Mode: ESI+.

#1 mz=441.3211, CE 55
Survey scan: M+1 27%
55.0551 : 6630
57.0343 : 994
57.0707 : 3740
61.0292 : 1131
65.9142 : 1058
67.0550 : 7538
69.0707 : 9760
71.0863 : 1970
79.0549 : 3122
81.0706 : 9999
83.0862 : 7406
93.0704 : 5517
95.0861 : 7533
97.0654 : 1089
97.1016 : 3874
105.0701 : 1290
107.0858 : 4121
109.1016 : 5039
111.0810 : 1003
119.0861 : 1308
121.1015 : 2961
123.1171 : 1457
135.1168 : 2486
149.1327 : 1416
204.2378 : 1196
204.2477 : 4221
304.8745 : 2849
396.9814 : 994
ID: Ion C25H45O6+, likely [M+H]+ of C25H44O6; structure open. RT = 13.9 min.
Fragment ions: 55.0551 C4H7+ | 57.0343 C3H5O+ | 57.0707 C4H9+ | 61.0292 C2H5O2+ | 67.0550 C5H7+ | 69.0707 C5H9+ | 71.0863 C5H11+ | 79.0549 C6H7+ | 81.0706 C6H9+ | 83.0862 C6H11+ | 93.0704 C7H9+ | 95.0861 C7H11+ | 97.0654 C6H9O+ | 97.1016 C7H13+ | 105.0701 C8H9+ | 107.0858 C8H11+ | 109.1016 C8H13+ | 111.0810 C7H11O+ | 119.0861 C9H11+ | 121.1015 C9H13+ | 123.1171 C9H15+ | 135.1168 C10H15+ | 149.1327 C11H17+

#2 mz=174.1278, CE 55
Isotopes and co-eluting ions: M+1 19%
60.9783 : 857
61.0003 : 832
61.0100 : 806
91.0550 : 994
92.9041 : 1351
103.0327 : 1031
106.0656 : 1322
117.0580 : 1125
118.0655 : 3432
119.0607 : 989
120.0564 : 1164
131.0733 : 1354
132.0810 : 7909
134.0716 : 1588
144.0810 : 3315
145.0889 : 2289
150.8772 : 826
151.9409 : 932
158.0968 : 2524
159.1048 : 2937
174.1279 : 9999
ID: [M+H]+ of C12H15N; probably 2,2,4-Trimethyl-1,2-dihydroquinoline, CC1=CC(C)(C)Nc2ccccc21 or a near isomer. Class: Quinolines and derivatives. RT = 13.9 min.
Ranked candidates for C12H15N [M+H]+: 2,2,4-Trimethyl-1,2-dihydroquinoline, CC1=CC(C)(C)Nc2ccccc21 42% | other 58%
Fragment ions: 91.0550 C7H7+ | 106.0656 C7H8N+ | 117.0580 C8H7N+• | 118.0655 C8H8N+ | 131.0733 C9H9N+• | 132.0810 C9H10N+ | 144.0810 C10H10N+ | 145.0889 C10H11N+• | 158.0968 C11H12N+ | 159.1048 C11H13N+• | 174.1279 C12H16N+ (precursor)

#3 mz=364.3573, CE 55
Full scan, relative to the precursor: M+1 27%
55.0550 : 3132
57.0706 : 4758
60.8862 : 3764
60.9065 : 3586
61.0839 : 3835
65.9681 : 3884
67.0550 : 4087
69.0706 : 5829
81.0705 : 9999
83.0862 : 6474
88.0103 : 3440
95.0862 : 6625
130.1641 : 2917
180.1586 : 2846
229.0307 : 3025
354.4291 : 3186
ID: Tentative composition C24H46NO+. RT = 13.9 min.
Fragment ions: 55.0550 C4H7+ | 57.0706 C4H9+ | 67.0550 C5H7+ | 69.0706 C5H9+ | 81.0705 C6H9+ | 83.0862 C6H11+ | 95.0862 C7H11+

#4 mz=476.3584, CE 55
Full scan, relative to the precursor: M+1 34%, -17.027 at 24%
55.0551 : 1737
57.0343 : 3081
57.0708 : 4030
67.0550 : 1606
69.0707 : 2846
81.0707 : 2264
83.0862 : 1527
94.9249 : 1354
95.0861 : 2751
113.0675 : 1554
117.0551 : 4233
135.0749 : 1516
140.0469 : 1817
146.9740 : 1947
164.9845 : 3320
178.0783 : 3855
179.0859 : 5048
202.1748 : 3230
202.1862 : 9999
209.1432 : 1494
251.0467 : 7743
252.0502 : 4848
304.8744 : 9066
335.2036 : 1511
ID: The ion is C25H50NO7+. A better scan would help confirm this. RT = 13.9 min

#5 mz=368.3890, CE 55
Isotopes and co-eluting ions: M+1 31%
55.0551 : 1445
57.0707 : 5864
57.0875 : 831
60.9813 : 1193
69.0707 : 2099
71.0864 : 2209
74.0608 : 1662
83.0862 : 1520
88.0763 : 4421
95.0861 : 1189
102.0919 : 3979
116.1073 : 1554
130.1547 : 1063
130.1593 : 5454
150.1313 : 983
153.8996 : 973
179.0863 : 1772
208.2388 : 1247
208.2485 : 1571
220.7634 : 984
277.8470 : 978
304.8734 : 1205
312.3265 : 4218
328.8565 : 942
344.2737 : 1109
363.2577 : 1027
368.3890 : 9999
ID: [M+H]+ of C24H49NO; a weak lead is N-dodecyldodecanamide, CCCCCCCCCCCCNC(=O)CCCCCCCCCCC or something close to it. Class: Fatty Acyls. RT = 13.9 min.
Fragment ions: 55.0551 C4H7+ | 57.0707 C4H9+ | 69.0707 C5H9+ | 71.0864 C5H11+ | 74.0608 C3H8NO+ | 83.0862 C6H11+ | 88.0763 C4H10NO+ | 95.0861 C7H11+ | 102.0919 C5H12NO+ | 116.1073 C6H14NO+ | 130.1593 C8H20N+ | 312.3265 C20H42NO+ | 368.3890 C24H50NO+ (precursor)

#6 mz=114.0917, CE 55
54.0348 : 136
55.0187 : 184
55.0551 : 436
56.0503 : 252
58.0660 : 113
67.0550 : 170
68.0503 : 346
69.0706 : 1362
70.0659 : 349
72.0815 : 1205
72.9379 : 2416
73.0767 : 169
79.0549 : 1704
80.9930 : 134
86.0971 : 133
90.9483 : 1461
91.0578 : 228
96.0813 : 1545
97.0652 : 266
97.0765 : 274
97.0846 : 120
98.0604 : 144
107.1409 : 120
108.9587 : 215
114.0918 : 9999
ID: Ion C6H12NO+, likely [M+H]+ of C6H11NO; structure open. The spectrum may be mixed. RT = 13.9 min.
Ranked candidates: Caprolactam, OC1=NCCCCC1 as [M+H]+ 12% | Aminocaproic acid, NCCCCCC(=O)O as [M+H-H2O]+ 4% | Leucine, CC(C)CC(N)C(=O)O as [M+H-H2O]+ 4% | 3-iminohexan-2-one, CCCC(=N)C(C)=O as [M+H]+ 3% | other 77%
Fragment ions: 54.0348 C3H4N+ | 55.0187 C3H3O+ | 55.0551 C4H7+ | 56.0503 C3H6N+ | 58.0660 C3H8N+ | 67.0550 C5H7+ | 68.0503 C4H6N+ | 69.0706 C5H9+ | 70.0659 C4H8N+ | 72.0815 C4H10N+ | 79.0549 C6H7+ | 86.0971 C5H12N+ | 96.0813 C6H10N+ | 97.0652 C6H9O+ | 98.0604 C5H8NO+ | 114.0918 C6H12NO+ (precursor)

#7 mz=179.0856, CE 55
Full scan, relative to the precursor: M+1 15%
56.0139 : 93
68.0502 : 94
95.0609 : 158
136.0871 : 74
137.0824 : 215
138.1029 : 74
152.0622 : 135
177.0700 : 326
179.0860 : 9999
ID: The ion is C14H11+. A better scan would help confirm this. RT = 13.9 min

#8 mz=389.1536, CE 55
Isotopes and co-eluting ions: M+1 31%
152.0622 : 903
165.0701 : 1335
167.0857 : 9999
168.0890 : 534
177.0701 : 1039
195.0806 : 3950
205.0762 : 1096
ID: Tentative formulas, best first: C20H25N2O4S+ 0.31. RT = 13.9 min

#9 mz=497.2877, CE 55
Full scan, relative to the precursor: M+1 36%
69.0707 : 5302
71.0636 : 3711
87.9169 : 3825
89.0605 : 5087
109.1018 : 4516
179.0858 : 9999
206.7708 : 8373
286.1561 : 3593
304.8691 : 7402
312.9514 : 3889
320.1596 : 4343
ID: The ion is C25H46KO7+. This ion alone may not settle the call. RT = 13.9 min

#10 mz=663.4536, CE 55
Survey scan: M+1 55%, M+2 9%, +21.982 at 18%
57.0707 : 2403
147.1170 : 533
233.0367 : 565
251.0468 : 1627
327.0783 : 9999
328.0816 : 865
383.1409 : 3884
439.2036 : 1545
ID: Ion C42H64O4P+, likely [M+H]+ of C42H63O4P; structure open. RT = 14.0 min

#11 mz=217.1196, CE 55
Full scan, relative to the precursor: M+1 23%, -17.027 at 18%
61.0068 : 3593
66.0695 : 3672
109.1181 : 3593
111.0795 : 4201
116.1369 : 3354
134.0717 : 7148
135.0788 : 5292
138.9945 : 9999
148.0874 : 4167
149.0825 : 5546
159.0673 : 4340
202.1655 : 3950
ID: The ion is C10H13N6+. This ion alone may not settle the call. RT = 14.0 min.
Fragment ions: 134.0717 C7H8N3+ | 135.0788 C7H9N3+• | 148.0874 C8H10N3+ | 149.0825 C7H9N4+ | 159.0673 C8H7N4+

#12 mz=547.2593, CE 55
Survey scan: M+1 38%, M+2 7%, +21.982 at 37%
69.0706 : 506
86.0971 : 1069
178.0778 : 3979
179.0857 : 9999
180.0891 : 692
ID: Tentative composition C35H35N2O4+. RT = 14.0 min.
Fragment ions: 69.0706 C5H9+ | 86.0971 C5H12N+ | 178.0778 C14H10+• | 179.0857 C14H11+

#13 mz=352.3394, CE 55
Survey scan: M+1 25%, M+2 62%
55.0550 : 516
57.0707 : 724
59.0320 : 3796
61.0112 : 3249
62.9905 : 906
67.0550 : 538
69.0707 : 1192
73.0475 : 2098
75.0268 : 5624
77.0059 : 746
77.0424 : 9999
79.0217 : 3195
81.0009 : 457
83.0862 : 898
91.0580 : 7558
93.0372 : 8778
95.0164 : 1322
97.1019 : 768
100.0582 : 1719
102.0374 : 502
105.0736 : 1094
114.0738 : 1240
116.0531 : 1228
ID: Low-mass fragments fit 97.1019 C7H13+, 83.0862 C6H11+. RT = 14.0 min

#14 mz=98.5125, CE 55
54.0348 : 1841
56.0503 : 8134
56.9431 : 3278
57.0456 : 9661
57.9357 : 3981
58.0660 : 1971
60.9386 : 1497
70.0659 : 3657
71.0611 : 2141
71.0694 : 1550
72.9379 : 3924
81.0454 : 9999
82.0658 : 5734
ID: No annotation. RT = 14.0 min

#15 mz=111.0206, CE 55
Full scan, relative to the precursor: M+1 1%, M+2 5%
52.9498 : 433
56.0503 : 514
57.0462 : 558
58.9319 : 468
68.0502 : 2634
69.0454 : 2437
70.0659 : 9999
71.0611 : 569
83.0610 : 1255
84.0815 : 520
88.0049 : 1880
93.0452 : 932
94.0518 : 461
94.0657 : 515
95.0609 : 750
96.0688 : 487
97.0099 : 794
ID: Not annotated. RT = 14.0 min

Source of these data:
Sample origin: Bacteroides thetaiotaomicron
MS platform: Thermo Q-Exactive HF
Study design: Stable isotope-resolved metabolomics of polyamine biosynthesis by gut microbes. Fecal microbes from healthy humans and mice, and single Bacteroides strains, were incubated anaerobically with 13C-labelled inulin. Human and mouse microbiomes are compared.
Material: microbial cells
Time: 24 h
Treatment: 13C-labelled inulin tracer
Method: Fmoc-derivatization-LC-HRMS
Strain: ATCC 29148
Data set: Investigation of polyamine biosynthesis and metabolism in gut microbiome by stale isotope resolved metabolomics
